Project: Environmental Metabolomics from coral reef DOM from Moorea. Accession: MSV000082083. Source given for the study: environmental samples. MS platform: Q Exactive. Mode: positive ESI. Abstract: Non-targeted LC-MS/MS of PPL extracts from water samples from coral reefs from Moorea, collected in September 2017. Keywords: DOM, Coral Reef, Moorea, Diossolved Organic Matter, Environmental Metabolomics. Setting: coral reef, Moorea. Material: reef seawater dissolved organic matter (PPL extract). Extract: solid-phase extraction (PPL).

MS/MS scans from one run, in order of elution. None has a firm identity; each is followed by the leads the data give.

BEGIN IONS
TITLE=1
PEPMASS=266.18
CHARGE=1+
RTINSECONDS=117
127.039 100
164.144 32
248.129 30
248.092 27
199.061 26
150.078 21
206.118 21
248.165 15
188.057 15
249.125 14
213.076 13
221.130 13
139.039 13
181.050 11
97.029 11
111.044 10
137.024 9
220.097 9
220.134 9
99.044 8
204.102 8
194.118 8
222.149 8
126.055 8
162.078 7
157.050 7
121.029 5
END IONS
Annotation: No confident match or formula.

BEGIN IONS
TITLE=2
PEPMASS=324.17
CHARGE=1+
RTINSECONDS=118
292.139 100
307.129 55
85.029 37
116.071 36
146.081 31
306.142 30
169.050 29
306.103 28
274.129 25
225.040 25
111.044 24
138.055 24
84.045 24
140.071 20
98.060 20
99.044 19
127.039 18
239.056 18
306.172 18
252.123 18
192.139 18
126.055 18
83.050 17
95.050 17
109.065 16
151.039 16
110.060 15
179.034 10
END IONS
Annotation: Small ions: 146.081 C6H12NO3+, 140.071 C7H10NO2+, 138.055 C7H8NO2+, 126.055 C6H8NO2+, 116.071 C5H10NO2+, 111.044 C6H7O2+, 110.060 C6H8NO+, 109.065 C7H9O+, 99.044 C5H7O2+, 98.060 C5H8NO+, 95.050 C6H7O+, 85.029 C4H5O2+, 84.045 C4H6NO+, 83.050 C5H7O+. Possible markers: 84.045 (glutamate or glutamine fragment).

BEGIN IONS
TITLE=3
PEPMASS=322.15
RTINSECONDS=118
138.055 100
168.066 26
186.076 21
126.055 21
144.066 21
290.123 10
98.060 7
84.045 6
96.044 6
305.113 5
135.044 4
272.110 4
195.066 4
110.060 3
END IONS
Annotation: Small ions: 144.066 C6H10NO3+, 126.055 C6H8NO2+, 98.060 C5H8NO+, 84.045 C4H6NO+.

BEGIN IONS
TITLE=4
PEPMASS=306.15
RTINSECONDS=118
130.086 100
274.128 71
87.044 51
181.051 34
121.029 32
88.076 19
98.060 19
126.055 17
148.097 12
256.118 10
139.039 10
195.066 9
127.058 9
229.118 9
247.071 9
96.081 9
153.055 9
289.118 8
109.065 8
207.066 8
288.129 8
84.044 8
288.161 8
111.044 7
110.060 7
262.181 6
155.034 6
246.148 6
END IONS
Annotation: Small ions: 148.097 C6H14NO3+, 130.086 C6H12NO2+, 126.055 C6H8NO2+, 110.060 C6H8NO+, 109.065 C7H9O+, 98.060 C5H8NO+, 96.081 C6H10N+, 88.076 C4H10NO+, 87.044 C4H7O2+, 84.044 C4H6NO+.

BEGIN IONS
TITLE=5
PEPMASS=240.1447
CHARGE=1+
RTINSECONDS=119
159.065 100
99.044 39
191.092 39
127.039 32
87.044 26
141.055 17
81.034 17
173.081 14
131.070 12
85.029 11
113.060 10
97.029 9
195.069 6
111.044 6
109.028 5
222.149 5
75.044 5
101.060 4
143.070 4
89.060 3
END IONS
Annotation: Not annotated.

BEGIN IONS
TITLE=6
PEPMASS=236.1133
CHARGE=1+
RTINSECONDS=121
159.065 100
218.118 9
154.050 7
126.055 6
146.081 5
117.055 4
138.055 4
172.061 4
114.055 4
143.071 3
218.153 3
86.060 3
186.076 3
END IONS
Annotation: Small ions: 146.081 C6H12NO3+.

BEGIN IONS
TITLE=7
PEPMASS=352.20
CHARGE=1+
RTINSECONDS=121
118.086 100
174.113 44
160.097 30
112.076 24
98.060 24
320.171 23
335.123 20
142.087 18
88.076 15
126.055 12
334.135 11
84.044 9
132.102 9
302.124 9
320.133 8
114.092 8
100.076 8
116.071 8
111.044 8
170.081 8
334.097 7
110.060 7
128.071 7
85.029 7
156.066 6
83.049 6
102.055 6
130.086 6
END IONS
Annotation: Small ions: 174.113 C8H16NO3+, 160.097 C7H14NO3+, 142.087 C7H12NO2+, 132.102 C6H14NO2+, 130.086 C6H12NO2+, 118.086 C5H12NO2+, 116.071 C5H10NO2+, 114.092 C6H12NO+, 112.076 C6H10NO+, 111.044 C6H7O2+, 110.060 C6H8NO+, 102.055 C4H8NO2+, 100.076 C5H10NO+, 98.060 C5H8NO+, 88.076 C4H10NO+, 85.029 C4H5O2+, 84.044 C4H6NO+, 83.049 C5H7O+.

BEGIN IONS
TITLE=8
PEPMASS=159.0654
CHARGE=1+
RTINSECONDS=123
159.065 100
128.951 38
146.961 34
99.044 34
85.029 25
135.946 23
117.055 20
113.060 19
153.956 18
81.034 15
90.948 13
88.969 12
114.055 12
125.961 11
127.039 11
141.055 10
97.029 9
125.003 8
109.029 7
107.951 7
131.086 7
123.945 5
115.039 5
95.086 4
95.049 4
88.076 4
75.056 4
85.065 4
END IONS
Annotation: Small ions: 141.055 C7H9O3+, 127.039 C6H7O3+, 117.055 C5H9O3+, 115.039 C5H7O3+, 114.055 C5H8NO2+, 113.060 C6H9O2+, 99.044 C5H7O2+, 97.029 C5H5O2+, 85.029 C4H5O2+, 81.034 C5H5O+.

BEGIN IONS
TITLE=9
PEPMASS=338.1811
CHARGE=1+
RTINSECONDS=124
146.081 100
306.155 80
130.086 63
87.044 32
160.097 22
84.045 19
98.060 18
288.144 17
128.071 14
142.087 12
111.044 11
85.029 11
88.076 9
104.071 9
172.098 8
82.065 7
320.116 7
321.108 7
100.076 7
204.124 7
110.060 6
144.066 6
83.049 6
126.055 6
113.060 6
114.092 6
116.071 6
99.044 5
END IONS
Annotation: Small ions: 172.098 C8H14NO3+, 160.097 C7H14NO3+, 146.081 C6H12NO3+, 144.066 C6H10NO3+, 142.087 C7H12NO2+, 130.086 C6H12NO2+, 128.071 C6H10NO2+, 116.071 C5H10NO2+, 114.092 C6H12NO+, 111.044 C6H7O2+, 110.060 C6H8NO+, 104.071 C4H10NO2+, 100.076 C5H10NO+, 99.044 C5H7O2+, 98.060 C5H8NO+, 88.076 C4H10NO+, 87.044 C4H7O2+, 85.029 C4H5O2+, 84.045 C4H6NO+, 83.049 C5H7O+, 82.065 C5H8N+. Possible markers: 84.045 (glutamate or glutamine fragment).

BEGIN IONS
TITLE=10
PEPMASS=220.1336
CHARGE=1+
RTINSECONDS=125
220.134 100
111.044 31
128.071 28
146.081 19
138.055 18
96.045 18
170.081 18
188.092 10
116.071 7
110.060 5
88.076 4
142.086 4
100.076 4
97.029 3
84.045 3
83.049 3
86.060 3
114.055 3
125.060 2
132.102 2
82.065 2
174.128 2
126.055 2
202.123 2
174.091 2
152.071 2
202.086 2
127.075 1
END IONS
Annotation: Small ions: 174.128 C12H16N+, 152.071 C8H10NO2+, 142.086 C7H12NO2+, 138.055 C7H8NO2+, 128.071 C6H10NO2+, 126.055 C6H8NO2+, 125.060 C7H9O2+, 116.071 C5H10NO2+, 114.055 C5H8NO2+, 111.044 C6H7O2+, 110.060 C6H8NO+, 100.076 C5H10NO+, 97.029 C5H5O2+, 96.045 C5H6NO+, 88.076 C4H10NO+, 86.060 C4H8NO+, 84.045 C4H6NO+, 83.049 C5H7O+, 82.065 C5H8N+.

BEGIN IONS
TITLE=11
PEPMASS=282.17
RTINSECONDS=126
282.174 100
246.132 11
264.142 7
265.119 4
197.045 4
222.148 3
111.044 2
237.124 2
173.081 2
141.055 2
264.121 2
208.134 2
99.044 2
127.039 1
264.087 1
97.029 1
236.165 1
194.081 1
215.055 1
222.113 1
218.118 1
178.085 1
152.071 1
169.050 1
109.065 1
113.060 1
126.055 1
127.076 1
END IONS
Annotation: Small ions: 152.071 C8H10NO2+, 127.076 C7H11O2+, 127.039 C6H7O3+, 126.055 C6H8NO2+, 113.060 C6H9O2+, 109.065 C7H9O+, 99.044 C5H7O2+, 97.029 C5H5O2+.

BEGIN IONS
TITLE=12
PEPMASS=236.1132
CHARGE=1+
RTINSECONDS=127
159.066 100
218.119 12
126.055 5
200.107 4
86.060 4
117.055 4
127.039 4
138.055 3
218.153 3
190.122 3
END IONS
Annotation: Unknown.

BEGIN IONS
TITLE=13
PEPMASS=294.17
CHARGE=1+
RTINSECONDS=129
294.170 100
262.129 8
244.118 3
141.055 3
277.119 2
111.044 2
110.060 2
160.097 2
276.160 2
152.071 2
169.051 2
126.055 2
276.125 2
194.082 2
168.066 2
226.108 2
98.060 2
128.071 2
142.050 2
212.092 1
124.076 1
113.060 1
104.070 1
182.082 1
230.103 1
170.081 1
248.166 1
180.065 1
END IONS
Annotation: Small ions: 170.081 C8H12NO3+, 168.066 C8H10NO3+, 160.097 C7H14NO3+, 142.050 C6H8NO3+, 141.055 C7H9O3+, 126.055 C6H8NO2+, 124.076 C7H10NO+, 113.060 C6H9O2+, 111.044 C6H7O2+, 110.060 C6H8NO+, 104.070 C4H10NO2+, 98.060 C5H8NO+.

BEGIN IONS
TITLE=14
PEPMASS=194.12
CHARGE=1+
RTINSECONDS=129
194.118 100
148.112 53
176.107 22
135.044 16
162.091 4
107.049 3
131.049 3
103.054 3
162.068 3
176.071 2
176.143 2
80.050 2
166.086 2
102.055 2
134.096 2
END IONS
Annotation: No annotation.

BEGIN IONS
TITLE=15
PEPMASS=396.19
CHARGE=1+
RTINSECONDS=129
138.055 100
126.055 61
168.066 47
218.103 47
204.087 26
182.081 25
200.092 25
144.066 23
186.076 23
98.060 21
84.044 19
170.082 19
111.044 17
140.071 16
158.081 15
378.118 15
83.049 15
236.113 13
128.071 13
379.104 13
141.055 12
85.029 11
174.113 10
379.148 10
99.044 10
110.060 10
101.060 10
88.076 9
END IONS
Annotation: Small ions: 174.113 C8H16NO3+, 170.082 C8H12NO3+, 168.066 C8H10NO3+, 144.066 C6H10NO3+, 141.055 C7H9O3+, 140.071 C7H10NO2+, 138.055 C7H8NO2+, 126.055 C6H8NO2+, 111.044 C6H7O2+, 110.060 C6H8NO+, 101.060 C5H9O2+, 99.044 C5H7O2+, 98.060 C5H8NO+, 88.076 C4H10NO+, 85.029 C4H5O2+, 84.044 C4H6NO+, 83.049 C5H7O+. Possible markers: 84.044 (glutamate or glutamine fragment).

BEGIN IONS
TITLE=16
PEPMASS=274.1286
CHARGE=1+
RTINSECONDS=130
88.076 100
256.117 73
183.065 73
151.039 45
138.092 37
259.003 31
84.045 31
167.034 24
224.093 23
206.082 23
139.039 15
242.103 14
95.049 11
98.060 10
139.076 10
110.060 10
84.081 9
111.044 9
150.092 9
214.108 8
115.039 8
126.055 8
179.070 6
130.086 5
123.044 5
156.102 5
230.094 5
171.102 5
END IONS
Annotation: Small ions: 156.102 C8H14NO2+, 150.092 C9H12NO+, 139.039 C7H7O3+, 138.092 C8H12NO+, 130.086 C6H12NO2+, 126.055 C6H8NO2+, 115.039 C5H7O3+, 111.044 C6H7O2+, 110.060 C6H8NO+, 98.060 C5H8NO+, 95.049 C6H7O+, 88.076 C4H10NO+, 84.081 C5H10N+, 84.045 C4H6NO+. Possible markers: 84.045 (glutamate or glutamine fragment).

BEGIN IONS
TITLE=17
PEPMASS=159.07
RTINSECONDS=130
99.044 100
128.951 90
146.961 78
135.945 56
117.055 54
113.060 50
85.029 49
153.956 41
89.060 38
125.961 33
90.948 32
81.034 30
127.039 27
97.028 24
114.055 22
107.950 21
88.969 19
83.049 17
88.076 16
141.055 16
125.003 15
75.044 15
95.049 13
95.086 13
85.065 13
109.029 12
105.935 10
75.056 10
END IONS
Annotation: Likely inorganic or metal-containing ion. A better scan would help confirm this. Estimated probability 0.78.

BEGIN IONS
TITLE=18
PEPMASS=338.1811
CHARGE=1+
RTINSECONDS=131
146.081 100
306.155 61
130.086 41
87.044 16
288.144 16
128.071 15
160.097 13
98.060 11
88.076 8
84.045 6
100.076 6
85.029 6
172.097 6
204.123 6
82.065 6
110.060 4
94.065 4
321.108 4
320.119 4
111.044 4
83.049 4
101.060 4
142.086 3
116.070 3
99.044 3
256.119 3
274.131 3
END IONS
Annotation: Small ions: 172.097 C8H14NO3+, 160.097 C7H14NO3+, 146.081 C6H12NO3+, 130.086 C6H12NO2+, 128.071 C6H10NO2+, 100.076 C5H10NO+, 98.060 C5H8NO+, 88.076 C4H10NO+, 87.044 C4H7O2+, 85.029 C4H5O2+, 84.045 C4H6NO+, 82.065 C5H8N+.

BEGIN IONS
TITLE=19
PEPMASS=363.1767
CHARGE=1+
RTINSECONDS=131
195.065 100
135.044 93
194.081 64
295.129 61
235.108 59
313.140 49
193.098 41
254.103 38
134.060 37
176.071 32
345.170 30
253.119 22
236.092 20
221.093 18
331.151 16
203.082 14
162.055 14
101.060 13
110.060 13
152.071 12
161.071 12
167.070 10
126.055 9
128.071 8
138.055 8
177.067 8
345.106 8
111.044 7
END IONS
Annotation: Small ions: 152.071 C8H10NO2+, 128.071 C6H10NO2+, 126.055 C6H8NO2+, 110.060 C6H8NO+, 101.060 C5H9O2+.
